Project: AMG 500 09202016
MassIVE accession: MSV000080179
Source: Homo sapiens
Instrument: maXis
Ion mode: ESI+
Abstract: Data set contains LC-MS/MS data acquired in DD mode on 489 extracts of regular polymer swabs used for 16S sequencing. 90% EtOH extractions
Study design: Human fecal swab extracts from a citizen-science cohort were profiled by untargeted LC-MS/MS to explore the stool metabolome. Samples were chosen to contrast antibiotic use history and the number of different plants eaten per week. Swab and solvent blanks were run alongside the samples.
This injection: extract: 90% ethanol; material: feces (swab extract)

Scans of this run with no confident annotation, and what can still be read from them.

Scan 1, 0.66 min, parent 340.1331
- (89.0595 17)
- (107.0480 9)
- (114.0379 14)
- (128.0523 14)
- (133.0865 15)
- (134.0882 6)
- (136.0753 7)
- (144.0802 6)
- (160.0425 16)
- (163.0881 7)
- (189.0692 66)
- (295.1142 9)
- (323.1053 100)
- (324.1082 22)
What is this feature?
Likely formula C15H21N3O4S ([M+H]+, ion C15H22N3O4S+).
Possible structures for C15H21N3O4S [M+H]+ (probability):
CC1(C)SC(CNC(=O)C(N)c2ccc(O)cc2)NC1C(=O)O (0.48)
something else (0.52)

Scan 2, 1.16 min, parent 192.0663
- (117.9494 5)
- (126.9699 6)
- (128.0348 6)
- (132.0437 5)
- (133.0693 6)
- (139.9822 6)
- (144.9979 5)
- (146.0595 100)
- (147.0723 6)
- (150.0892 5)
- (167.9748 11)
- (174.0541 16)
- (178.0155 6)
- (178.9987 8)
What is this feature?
Likely formula C10H9NO3 ([M+H]+, ion C10H10NO3+). A better scan would help confirm this.
Possible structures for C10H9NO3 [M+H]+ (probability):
(2-oxo-2,3-dihydro-1H-indol-3-yl)acetic acid, O=C(O)CC1C(O)=Nc2ccccc21 (0.18)
3-oxo-2,4-dihydro-1H-quinoline-2-carboxylic acid, O=C(O)C1Nc2ccccc2CC1=O (0.05)
2-oxo-1,2,3,4-tetrahydroquinoline-4-carboxylic acid, O=C(O)C1CC(O)=Nc2ccccc21 (0.03)
5-hydroxyindole-3-acetic acid, O=C(O)Cc1c[nH]c2ccc(O)cc12 (0.03)
something else (0.71)

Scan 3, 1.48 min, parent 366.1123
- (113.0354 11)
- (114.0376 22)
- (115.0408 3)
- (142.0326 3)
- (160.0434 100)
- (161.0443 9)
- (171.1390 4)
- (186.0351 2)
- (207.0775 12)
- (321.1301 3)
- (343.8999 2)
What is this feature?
Likely formula C16H19N3O5S ([M+H]+, ion C16H20N3O5S+). A better scan would help confirm this.
Possible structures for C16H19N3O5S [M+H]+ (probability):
Amoxicillin, CC1(C)SC2C(NC(=O)C(N)c3ccc(O)cc3)C(=O)N2C1C(=O)O (0.18)
something else (0.82)

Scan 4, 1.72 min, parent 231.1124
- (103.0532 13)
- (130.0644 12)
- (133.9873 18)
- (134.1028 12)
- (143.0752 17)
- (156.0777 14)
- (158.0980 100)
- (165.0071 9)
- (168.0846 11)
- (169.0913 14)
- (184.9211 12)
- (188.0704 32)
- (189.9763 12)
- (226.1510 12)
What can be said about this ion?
Tentative composition C13H15N2O2+.

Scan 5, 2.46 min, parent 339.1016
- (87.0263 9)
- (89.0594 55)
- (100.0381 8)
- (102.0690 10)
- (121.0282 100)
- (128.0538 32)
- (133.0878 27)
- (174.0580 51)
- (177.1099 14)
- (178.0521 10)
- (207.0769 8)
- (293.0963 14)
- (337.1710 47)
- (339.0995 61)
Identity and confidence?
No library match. Formula candidates: C15H19N2O5S+, score 0.36. Mass differences fit CH2O2 to 293.0963. By mass alone: 89.0594 C4H9O2+.

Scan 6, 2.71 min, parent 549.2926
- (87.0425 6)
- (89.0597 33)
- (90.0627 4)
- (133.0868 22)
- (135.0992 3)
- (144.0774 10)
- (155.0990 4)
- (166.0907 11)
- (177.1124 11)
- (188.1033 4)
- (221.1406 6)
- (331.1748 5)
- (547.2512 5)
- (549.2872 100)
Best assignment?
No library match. No formula scored well. By mass alone: 89.0597 C4H9O2+.

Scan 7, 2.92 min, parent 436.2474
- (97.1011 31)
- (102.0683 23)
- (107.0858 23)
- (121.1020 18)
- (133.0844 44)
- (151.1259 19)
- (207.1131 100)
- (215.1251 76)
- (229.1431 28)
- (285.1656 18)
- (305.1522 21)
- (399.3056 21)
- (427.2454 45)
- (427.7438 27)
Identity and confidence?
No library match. No formula scored well. By mass alone: 107.0858 C8H11+, 97.1011 C7H13+.

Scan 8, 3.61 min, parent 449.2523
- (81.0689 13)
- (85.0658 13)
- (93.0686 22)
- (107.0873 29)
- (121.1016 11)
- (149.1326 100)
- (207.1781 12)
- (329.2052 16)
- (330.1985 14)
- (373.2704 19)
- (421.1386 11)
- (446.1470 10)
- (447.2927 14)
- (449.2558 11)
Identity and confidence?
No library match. No formula scored well. By mass alone: 149.1326 C11H17+, 121.1016 C9H13+.

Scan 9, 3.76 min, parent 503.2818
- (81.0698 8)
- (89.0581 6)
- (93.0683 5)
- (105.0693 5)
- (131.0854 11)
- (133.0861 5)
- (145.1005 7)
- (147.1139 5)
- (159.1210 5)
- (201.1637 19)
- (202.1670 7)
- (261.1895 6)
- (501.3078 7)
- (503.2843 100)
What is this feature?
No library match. No formula scored well. By mass alone: 145.1005 C11H13+, 133.0861 C6H13O3+, 131.0854 C10H11+, 105.0693 C8H9+, 81.0698 C6H9+.

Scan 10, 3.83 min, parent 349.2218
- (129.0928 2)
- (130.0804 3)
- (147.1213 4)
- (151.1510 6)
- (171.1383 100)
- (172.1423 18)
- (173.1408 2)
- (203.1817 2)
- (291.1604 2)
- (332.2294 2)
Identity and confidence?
Tentative composition C17H33O7+.
Possible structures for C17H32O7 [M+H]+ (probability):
3-[2-[2-(2-octanoyloxyethoxy)ethoxy]ethoxy]propanoic acid, CCCCCCCC(=O)OCCOCCOCCOCCC(=O)O (0.04)
CCCCCCCC(=O)OCCOCC(COCCO)OC(C)=O (in silico) (0.04)
CCCCC(CC)C(=O)OCCOCCOCCOCCC(=O)O (0.03)
something else (0.89)

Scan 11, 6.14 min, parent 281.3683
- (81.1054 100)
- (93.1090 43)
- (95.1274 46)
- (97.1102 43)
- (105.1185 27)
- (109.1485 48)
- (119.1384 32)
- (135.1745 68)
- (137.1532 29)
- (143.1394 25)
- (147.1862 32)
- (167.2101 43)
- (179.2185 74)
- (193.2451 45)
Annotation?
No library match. No formula scored well.

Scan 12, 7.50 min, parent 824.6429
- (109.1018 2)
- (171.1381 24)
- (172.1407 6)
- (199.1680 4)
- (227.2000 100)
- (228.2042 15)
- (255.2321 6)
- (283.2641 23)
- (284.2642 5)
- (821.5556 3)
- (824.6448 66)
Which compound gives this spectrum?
Peaks explained: 227.2000 C14H27O2+, 171.1381 C10H19O2+. Likely formula C44H86O12 ([M+NH4]+, ion C44H90NO12+).
Possible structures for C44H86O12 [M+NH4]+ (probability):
CCCCCCCCCCCCCC(=O)OCCOCCOCCOCCOCCOCCOCCOCCOCCOC(=O)CCCCCCCCCCC (in silico) (0.19)
something else (0.81)

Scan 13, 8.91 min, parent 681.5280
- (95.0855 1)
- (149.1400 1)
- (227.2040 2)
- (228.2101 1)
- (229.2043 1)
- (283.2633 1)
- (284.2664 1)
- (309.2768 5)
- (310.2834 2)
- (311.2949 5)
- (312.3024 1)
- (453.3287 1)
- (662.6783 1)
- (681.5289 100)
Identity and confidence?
Tentatively CCCCCCCCCCCCCCCC(=O)OCCOCCOCCOCCOCCOC(=O)CCCCCCCCCCC or a related isomer (C38H74O8, [M+Na]+). This ion alone may not settle the call.

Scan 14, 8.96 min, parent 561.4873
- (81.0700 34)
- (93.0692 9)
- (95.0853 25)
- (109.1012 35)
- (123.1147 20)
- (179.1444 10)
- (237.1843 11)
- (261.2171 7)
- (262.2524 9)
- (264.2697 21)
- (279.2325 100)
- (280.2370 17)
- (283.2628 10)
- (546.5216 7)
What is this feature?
Tentative composition C36H65O4+.

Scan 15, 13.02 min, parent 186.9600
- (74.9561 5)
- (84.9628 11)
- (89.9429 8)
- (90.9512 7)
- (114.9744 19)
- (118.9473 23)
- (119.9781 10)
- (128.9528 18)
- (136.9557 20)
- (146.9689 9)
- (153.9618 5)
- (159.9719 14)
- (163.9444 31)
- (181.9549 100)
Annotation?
Likely inorganic or metal-containing ion.
